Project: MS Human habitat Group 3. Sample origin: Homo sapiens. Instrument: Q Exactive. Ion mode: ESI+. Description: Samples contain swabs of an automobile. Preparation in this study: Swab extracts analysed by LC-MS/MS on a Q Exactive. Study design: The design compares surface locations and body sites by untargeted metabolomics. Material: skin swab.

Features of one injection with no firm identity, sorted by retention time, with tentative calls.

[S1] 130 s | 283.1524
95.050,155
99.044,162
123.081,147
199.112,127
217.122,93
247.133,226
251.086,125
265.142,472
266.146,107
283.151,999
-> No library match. No confident formula. Neutral losses: H2O to 265.142, 2 H2O to 247.133. By mass alone: 123.081 C8H11O+, 99.044 C5H7O2+.

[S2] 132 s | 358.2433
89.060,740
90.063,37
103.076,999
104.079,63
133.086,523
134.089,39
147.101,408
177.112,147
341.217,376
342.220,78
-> Likely COCCOCCOCCOCCOCCOCCOCCO (C15H32O8, [M+NH4]+). Class: Organooxygen compounds.
Annotated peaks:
m/z 341.217 C15H33O8+
m/z 177.112 C8H17O4+
m/z 147.101 C7H15O3+ (piece *CCOCCOCCOC)
m/z 103.076 C5H11O2+ (piece *CCOCCOC)
m/z 89.060 C4H9O2+
Structure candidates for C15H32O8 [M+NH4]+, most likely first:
COCCOCCOCCOCCOCCOCCOCCO: 76%
not listed: 24%

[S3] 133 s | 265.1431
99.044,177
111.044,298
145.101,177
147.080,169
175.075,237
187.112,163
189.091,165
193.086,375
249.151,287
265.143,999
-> C15H21O4+; most likely C15H20O4 as [M+H]+. No structure assigned.
Annotated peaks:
m/z 265.143 precursor
m/z 193.086 C11H13O3+
m/z 189.091 C12H13O2+
m/z 187.112 C13H15O+
m/z 175.075 C11H11O2+
m/z 147.080 C10H11O+
m/z 145.101 C11H13+
m/z 111.044 C6H7O2+
m/z 99.044 C5H7O2+

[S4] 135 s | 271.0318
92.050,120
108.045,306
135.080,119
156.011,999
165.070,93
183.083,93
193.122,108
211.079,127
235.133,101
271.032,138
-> Tentatively sulfamethizole, Cc1nnc(NS(=O)(=O)c2ccc(N)cc2)s1 or a related isomer (C9H10N4O2S2, [M+H]+). Class: Benzene and substituted derivatives.
Annotated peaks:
m/z 271.032 precursor
m/z 156.011 C6H6NO2S+
m/z 108.045 C6H6NO+
m/z 92.050 C6H6N+
Structure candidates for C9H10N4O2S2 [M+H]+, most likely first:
sulfamethizole, Cc1nnc(NS(=O)(=O)c2ccc(N)cc2)s1: 27%
Cc1nsc(NS(=O)(=O)c2ccc(N)cc2)n1: 5%
not listed: 68%

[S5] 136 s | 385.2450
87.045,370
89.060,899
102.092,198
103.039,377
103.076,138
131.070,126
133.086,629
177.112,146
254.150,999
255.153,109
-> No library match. No confident formula. By mass alone: 131.070 C6H11O3+, 103.076 C5H11O2+, 103.039 C4H7O3+, 102.092 C5H12NO+, 89.060 C4H9O2+, 87.045 C4H7O2+. Possible markers: 89.060 (polyethylene glycol unit).

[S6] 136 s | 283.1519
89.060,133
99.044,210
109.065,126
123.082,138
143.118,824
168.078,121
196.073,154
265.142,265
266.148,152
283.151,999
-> Ion formula probably C13H24NaO5+. This scan alone may not settle the call.

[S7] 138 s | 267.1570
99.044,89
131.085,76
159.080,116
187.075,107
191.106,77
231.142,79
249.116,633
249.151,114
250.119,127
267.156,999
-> Ion formula probably C13H24NaO4+. This scan alone may not settle the call.

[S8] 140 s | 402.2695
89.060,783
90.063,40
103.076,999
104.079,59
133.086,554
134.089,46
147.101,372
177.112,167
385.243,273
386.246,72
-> Likely COCCOCCOCCOCCOCCOCCOCCOCCO (C17H36O9, [M+NH4]+). Class: Organooxygen compounds.
Annotated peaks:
m/z 385.243 C17H37O9+
m/z 177.112 C8H17O4+
m/z 147.101 C7H15O3+ (piece *CCOCCOCCOC)
m/z 103.076 C5H11O2+ (piece *CCOCCOC)
m/z 89.060 C4H9O2+
Structure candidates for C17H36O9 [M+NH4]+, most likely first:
COCCOCCOCCOCCOCCOCCOCCOCCO: 77%
not listed: 23%

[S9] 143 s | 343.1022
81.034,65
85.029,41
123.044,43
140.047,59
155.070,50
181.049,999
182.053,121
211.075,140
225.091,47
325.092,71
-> Tentatively COc1cc(C(=O)OCC2OC(O)C(O)C(O)C2O)cc(OC)c1O or a related isomer (C15H20O10, [M+H-H2O]+).
Annotated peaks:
m/z 325.092 C15H17O8+
m/z 211.075 C14H11O2+
m/z 181.049 C9H9O4+
m/z 155.070 C8H11O3+
m/z 123.044 C7H7O2+
m/z 85.029 C4H5O2+
m/z 81.034 C5H5O+
Structure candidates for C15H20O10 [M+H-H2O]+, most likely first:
COc1cc(C(=O)OCC2OC(O)C(O)C(O)C2O)cc(OC)c1O: 38%
Benzoic acid + 1O, 2MeO, O-Hex, COc1cc(C(=O)OC2OC(CO)C(O)C(O)C2O)cc(OC)c1O: 6%
not listed: 56%

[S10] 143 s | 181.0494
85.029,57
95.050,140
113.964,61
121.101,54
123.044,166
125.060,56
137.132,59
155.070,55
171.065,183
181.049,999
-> The ion is C9H9O4+. May be an in-source fragment.
Annotated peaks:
m/z 181.049 precursor
m/z 125.060 C7H9O2+
m/z 123.044 C7H7O2+
m/z 95.050 C6H7O+
m/z 85.029 C4H5O2+

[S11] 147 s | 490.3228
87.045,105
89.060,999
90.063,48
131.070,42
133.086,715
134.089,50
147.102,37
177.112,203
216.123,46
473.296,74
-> Ion formula probably C21H48NO11+.
Annotated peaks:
m/z 473.296 C21H45O11+
m/z 216.123 C10H18NO4+
m/z 177.112 C8H17O4+
m/z 131.070 C6H11O3+
m/z 89.060 C4H9O2+
m/z 87.045 C4H7O2+
Structure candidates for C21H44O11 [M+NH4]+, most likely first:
COCCOCCOCCOCCOCCOCCOCCOCCOCCOCCO: 37%
not listed: 63%

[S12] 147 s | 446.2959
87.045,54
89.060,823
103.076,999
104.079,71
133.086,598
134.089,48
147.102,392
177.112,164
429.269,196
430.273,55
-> Likely nonaethylene glycol monomethyl ether, COCCOCCOCCOCCOCCOCCOCCOCCOCCO (C19H40O10, [M+NH4]+). Class: Organooxygen compounds.
Annotated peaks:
m/z 429.269 C19H41O10+
m/z 177.112 C8H17O4+
m/z 147.102 C7H15O3+ (piece *CCOCCOCCOC)
m/z 103.076 C5H11O2+ (piece *CCOCCOC)
m/z 89.060 C4H9O2+
m/z 87.045 C4H7O2+
Structure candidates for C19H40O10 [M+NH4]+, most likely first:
nonaethylene glycol monomethyl ether, COCCOCCOCCOCCOCCOCCOCCOCCOCCO: 73%
not listed: 27%

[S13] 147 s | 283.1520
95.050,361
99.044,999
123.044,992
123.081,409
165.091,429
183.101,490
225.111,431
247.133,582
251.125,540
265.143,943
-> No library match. No confident formula. Neutral losses: H2O to 265.143, 2 H2O to 247.133. By mass alone: 99.044 C5H7O2+.

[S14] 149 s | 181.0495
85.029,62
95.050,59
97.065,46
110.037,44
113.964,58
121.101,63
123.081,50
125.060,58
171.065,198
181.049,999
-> Tentatively Syringic acid, COc1cc(C(=O)O)cc(OC)c1O (C9H10O5, [M+H-H2O]+).
Annotated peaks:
m/z 181.049 precursor
m/z 125.060 C7H9O2+
m/z 110.037 C6H6O2+•
m/z 97.065 C6H9O+
m/z 95.050 C6H7O+
m/z 85.029 C4H5O2+
Structure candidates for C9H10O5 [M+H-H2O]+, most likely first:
Syringic acid, COc1cc(C(=O)O)cc(OC)c1O: 56%
3-Hydroxy-4,5-dimethoxybenzoic acid, COc1cc(C(=O)O)cc(O)c1OC: 4%
not listed: 40%

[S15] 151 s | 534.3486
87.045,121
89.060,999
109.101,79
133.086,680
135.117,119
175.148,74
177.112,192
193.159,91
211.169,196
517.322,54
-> C23H52NO12+; most likely C23H48O12 as [M+NH4]+. No structure assigned. Class: Organooxygen compounds.
Annotated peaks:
m/z 517.322 C23H49O12+
m/z 211.169 C13H23O2+
m/z 193.159 C13H21O+
m/z 177.112 C8H17O4+
m/z 175.148 C13H19+
m/z 135.117 C10H15+
m/z 109.101 C8H13+
m/z 89.060 C4H9O2+
m/z 87.045 C4H7O2+
Structure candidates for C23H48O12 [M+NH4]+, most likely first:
COCCOCCOCCOCCOCCOCCOCCOCCOCCOCCOCCO: 13%
CC(O)COCCOCCOCCOCCOCCOCCOCCOCCOCCOCCO: 4%
not listed: 83%

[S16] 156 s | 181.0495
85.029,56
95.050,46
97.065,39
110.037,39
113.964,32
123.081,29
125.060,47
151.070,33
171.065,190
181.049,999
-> Tentatively Syringic acid, COc1cc(C(=O)O)cc(OC)c1O (C9H10O5, [M+H-H2O]+).
Annotated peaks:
m/z 181.049 precursor
m/z 125.060 C7H9O2+
m/z 110.037 C6H6O2+•
m/z 97.065 C6H9O+
m/z 95.050 C6H7O+
m/z 85.029 C4H5O2+
Structure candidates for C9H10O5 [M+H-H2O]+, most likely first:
Syringic acid, COc1cc(C(=O)O)cc(OC)c1O: 56%
3-Hydroxy-4,5-dimethoxybenzoic acid, COc1cc(C(=O)O)cc(O)c1OC: 4%
not listed: 40%

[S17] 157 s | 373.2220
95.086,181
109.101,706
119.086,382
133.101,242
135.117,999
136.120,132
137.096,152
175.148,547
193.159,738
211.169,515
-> C19H33O7+; most likely C19H32O7 as [M+H]+. No structure assigned. Class: Fatty Acyls.
Annotated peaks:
m/z 211.169 C13H23O2+
m/z 193.159 C13H21O+
m/z 175.148 C13H19+
m/z 137.096 C9H13O+
m/z 135.117 C10H15+
m/z 119.086 C9H11+
m/z 109.101 C8H13+
m/z 95.086 C7H11+
Structure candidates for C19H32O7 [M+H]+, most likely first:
CC1=CC(=O)CC(C)(C)C1CCC(C)OC1OC(CO)C(O)C(O)C1O: 12%
not listed: 88%

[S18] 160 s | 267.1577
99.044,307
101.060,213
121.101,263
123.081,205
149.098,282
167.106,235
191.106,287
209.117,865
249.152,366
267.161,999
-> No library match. No confident formula. Neutral losses: C6H10O4 to 121.101. By mass alone: 123.081 C8H11O+, 121.101 C9H13+, 101.060 C5H9O2+, 99.044 C5H7O2+.

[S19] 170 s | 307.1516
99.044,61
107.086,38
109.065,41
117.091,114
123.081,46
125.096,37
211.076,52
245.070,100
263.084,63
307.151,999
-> C15H24NaO5+; most likely C15H24O5 as [M+Na]+. No structure assigned. This scan alone may not settle the call.
Annotated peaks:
m/z 307.151 precursor
m/z 125.096 C8H13O+
m/z 123.081 C8H11O+
m/z 117.091 C6H13O2+
m/z 109.065 C7H9O+
m/z 107.086 C8H11+
m/z 99.044 C5H7O2+

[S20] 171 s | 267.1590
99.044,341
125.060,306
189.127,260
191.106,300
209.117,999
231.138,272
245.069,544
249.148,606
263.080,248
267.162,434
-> C15H23O4+; most likely C15H22O4 as [M+H]+. No structure assigned.
Annotated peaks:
m/z 267.162 precursor
m/z 249.148 C15H21O3+
m/z 231.138 C15H19O2+
m/z 209.117 C12H17O3+
m/z 191.106 C12H15O2+
m/z 189.127 C13H17O+
m/z 125.060 C7H9O2+
m/z 99.044 C5H7O2+

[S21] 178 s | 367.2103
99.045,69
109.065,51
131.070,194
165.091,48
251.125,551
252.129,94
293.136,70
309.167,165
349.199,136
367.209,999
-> Likely magnesium adduct ion: MgC16H36O5Cl+.

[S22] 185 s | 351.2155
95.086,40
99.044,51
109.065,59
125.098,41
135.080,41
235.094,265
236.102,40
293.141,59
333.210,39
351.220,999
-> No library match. No confident formula. By mass alone: 135.080 C9H11O+, 109.065 C7H9O+, 99.044 C5H7O2+, 95.086 C7H11+.

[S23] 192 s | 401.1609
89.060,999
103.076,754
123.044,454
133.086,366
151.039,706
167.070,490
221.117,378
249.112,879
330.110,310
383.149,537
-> Ion formula probably C22H25O7+.
Annotated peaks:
m/z 383.149 C22H23O6+
m/z 330.110 C18H18O6+•
m/z 249.112 C14H17O4+
m/z 221.117 C13H17O3+
m/z 167.070 C9H11O3+
m/z 151.039 C8H7O3+
m/z 123.044 C7H7O2+
m/z 103.076 C5H11O2+
m/z 89.060 C4H9O2+

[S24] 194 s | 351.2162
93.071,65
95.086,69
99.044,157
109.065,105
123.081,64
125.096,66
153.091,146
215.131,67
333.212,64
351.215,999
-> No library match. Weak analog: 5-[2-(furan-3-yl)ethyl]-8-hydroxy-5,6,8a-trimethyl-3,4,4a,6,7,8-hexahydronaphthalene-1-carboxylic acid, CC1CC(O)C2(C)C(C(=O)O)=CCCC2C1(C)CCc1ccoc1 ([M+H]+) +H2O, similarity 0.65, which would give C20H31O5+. Tentative formulas, best first: C20H31O5+, score 0.51. Top candidate: [M+H]+ of C20H30O5. If C20H31O5+: peaks explained: 153.091 C9H13O2+, 125.096 C8H13O+, 123.081 C8H11O+, 109.065 C7H9O+, 99.044 C5H7O2+, 95.086 C7H11+.

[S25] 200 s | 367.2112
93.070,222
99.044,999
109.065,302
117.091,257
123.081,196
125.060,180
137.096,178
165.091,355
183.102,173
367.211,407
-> The ion is C20H31O6+. This scan alone may not settle the call.
Annotated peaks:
m/z 367.211 precursor
m/z 183.102 C10H15O3+
m/z 165.091 C10H13O2+
m/z 137.096 C9H13O+
m/z 125.060 C7H9O2+
m/z 123.081 C8H11O+
m/z 117.091 C6H13O2+
m/z 109.065 C7H9O+
m/z 99.044 C5H7O2+
m/z 93.070 C7H9+

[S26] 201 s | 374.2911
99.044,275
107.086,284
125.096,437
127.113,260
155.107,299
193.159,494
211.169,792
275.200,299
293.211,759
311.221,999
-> Ion formula probably C20H40NO5+. This scan alone may not settle the call.
Annotated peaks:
m/z 311.221 C18H31O4+
m/z 293.211 C18H29O3+
m/z 275.200 C18H27O2+
m/z 211.169 C13H23O2+
m/z 193.159 C13H21O+
m/z 155.107 C9H15O2+
m/z 125.096 C8H13O+
m/z 107.086 C8H11+
m/z 99.044 C5H7O2+

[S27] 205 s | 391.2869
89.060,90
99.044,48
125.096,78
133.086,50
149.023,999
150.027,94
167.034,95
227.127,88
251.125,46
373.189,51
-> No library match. Tentative formulas, best first: C21H43O4S+, score 0.15. By mass alone: 125.096 C8H13O+, 89.060 C4H9O2+.

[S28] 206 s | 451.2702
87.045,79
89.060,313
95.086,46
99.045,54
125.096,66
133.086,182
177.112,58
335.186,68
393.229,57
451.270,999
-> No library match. Tentative formulas, best first: C25H39O7+, score 0.60. Top candidate: [M+H]+ of C25H38O7. If C25H39O7+: fragment formulas: 393.229 C22H33O6+, 335.186 C19H27O5+, 125.096 C8H13O+, 99.045 C5H7O2+, 95.086 C7H11+, 87.045 C4H7O2+.

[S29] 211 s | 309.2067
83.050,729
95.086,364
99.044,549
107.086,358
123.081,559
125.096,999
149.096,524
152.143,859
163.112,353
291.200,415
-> Ion formula probably C18H29O4+. This scan alone may not settle the call.
Annotated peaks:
m/z 163.112 C11H15O+
m/z 149.096 C10H13O+
m/z 125.096 C8H13O+
m/z 123.081 C8H11O+
m/z 107.086 C8H11+
m/z 99.044 C5H7O2+
m/z 95.086 C7H11+
m/z 83.050 C5H7O+

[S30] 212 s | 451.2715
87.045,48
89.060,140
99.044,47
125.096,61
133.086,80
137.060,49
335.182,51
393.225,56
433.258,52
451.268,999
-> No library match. No confident formula. By mass alone: 125.096 C8H13O+, 99.044 C5H7O2+, 89.060 C4H9O2+, 87.045 C4H7O2+. Possible markers: 89.060 (polyethylene glycol unit).
